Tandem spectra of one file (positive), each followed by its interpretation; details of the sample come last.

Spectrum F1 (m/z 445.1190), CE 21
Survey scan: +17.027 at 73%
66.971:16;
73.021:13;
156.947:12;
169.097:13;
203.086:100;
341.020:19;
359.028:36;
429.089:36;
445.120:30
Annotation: Likely siloxane background ion. RT 24.3 min.

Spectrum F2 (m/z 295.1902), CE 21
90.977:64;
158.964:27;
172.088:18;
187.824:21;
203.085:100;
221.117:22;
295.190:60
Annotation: Best ion formula, uncertain: C17H27O4+. Another ion of the same compound would help confirm this. Much of the strong signal is not assigned to this ion. The spectrum may be mixed. RT 24.3 min.

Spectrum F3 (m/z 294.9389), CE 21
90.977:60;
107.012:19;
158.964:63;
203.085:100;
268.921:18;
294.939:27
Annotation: Probably not a sample metabolite as such: salt cluster ion, C4O4F6Na3+. RT 24.3 min.

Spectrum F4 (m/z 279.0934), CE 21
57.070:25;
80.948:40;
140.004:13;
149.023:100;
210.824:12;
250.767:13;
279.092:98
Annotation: Best ion formula, uncertain: C18H16OP+. This spectrum alone may not be enough to confirm it. Much of the strong signal is not assigned to this ion. The spectrum may be mixed. RT 24.3 min.

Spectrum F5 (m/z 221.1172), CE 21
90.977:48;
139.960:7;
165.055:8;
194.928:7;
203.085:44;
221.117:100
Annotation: Best ion formula, uncertain: C13H17O3+. Possibly formed in the source. The spectrum may be mixed. RT 24.3 min.

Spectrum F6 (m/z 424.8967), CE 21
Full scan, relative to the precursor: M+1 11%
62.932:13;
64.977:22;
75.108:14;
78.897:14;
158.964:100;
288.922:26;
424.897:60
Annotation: Likely inorganic or metal-containing ion. RT 24.3 min.

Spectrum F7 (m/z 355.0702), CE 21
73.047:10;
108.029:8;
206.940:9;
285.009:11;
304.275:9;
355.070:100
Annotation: Likely siloxane background ion. A better scan would help confirm this. RT 24.3 min.

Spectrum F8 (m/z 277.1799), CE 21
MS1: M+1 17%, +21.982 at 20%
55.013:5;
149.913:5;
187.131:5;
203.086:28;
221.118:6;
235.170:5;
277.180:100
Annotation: Best ion formula, uncertain: C17H25O3+. RT 24.3 min.

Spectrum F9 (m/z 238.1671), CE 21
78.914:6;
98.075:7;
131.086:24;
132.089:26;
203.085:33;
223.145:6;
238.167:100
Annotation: The ion is C18H21+. What was isolated is the M+1 isotope of that ion. RT 24.3 min.

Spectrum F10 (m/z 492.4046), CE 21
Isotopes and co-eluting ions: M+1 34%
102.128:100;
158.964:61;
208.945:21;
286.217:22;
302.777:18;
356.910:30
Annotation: Best ion formula, uncertain: C30H54NO4+. RT 24.3 min.

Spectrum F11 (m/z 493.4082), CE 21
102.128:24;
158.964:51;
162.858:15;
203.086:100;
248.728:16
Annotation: Best ion formula, uncertain: C30H54NO4+. What was isolated is the M+1 isotope of that ion. The spectrum may be mixed. RT 24.3 min.

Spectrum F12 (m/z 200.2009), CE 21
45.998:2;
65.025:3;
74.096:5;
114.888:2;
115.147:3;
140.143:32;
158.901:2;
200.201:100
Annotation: C12H26NO+; most likely C12H25NO as [M+H]+. No structure assigned. RT 24.3 min.
Peak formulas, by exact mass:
- m/z 74.096 C4H12N+
- m/z 140.143 C9H18N+ (C3H8O lost)
- m/z 200.201 C12H26NO+ precursor

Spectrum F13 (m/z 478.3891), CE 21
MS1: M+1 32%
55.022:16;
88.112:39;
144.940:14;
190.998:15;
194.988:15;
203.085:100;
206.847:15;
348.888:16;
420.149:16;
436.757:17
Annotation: Best ion formula, uncertain: C29H52NO4+. RT 24.3 min.

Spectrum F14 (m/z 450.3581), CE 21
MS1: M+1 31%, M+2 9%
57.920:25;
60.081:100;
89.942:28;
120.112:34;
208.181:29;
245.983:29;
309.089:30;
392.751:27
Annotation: Best ion formula, uncertain: C27H48NO4+. A better scan would help confirm this. Much of the strong signal is not assigned to this ion. RT 24.3 min.

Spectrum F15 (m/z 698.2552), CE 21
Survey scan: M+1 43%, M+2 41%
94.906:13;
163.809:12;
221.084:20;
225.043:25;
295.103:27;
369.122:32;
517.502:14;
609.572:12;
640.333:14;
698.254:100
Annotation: Likely siloxane background ion. A better scan would help confirm this. RT 24.3 min.

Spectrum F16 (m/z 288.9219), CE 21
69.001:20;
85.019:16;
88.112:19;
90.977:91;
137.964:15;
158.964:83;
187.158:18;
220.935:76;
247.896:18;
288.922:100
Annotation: Likely inorganic or metal-containing ion. A better scan would help confirm this. RT 24.3 min.

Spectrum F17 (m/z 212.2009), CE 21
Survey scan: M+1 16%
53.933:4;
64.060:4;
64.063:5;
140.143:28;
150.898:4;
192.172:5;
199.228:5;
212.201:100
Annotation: Best ion formula, uncertain: C13H26NO+. RT 24.3 min.
Peak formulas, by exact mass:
- m/z 140.143 C9H18N+ (C4H8O lost)
- m/z 212.201 C13H26NO+ precursor

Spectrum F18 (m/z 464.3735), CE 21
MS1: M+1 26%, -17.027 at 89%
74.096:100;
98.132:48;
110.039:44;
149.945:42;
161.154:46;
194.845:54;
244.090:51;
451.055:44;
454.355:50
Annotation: Best ion formula, uncertain: C28H50NO4+. Much of the strong signal is not assigned to this ion. RT 24.3 min.

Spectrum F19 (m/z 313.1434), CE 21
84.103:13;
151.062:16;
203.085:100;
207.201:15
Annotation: Best ion formula, uncertain: C19H21O4+. RT 24.3 min.
Peak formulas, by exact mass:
- m/z 203.085 C16H11+

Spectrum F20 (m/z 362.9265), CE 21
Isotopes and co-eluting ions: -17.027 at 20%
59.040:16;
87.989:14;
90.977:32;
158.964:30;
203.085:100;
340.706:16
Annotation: Probably not a sample metabolite as such: salt cluster ion, C5H5O10Na6+. RT 24.3 min.

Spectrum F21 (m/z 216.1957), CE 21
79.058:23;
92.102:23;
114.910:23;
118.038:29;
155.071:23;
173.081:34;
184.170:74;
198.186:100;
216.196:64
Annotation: C12H26NO2+; most likely C12H25NO2 as [M+H]+. No structure assigned. RT 24.3 min.
Peak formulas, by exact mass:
- m/z 184.170 C11H22NO+ (CH4O lost)
- m/z 198.186 C12H24NO+ (H2O lost)
- m/z 216.196 C12H26NO2+ precursor

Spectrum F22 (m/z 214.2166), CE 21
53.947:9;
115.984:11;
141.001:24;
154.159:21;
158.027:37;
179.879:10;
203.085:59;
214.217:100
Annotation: Best ion formula, uncertain: C13H28NO+. This spectrum alone may not be enough to confirm it. The spectrum may be mixed. RT 24.3 min.

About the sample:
Source: Homo sapiens; human cytomegalovirus
Acquired on: Thermo Orbitrap Exploris 240
Preparation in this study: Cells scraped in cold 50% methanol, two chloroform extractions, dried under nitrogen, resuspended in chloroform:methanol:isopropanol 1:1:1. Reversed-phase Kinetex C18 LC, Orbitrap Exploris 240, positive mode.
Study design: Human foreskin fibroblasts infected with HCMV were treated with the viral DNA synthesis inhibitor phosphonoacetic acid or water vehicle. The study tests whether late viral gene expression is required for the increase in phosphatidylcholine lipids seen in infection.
Time: 72 hours post infection
Treatment: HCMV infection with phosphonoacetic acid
Material: cultured primary fibroblast cells
Method: positive mode, reversed phase C18
Strain: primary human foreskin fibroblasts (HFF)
Dose: 100 ug/mL
Project: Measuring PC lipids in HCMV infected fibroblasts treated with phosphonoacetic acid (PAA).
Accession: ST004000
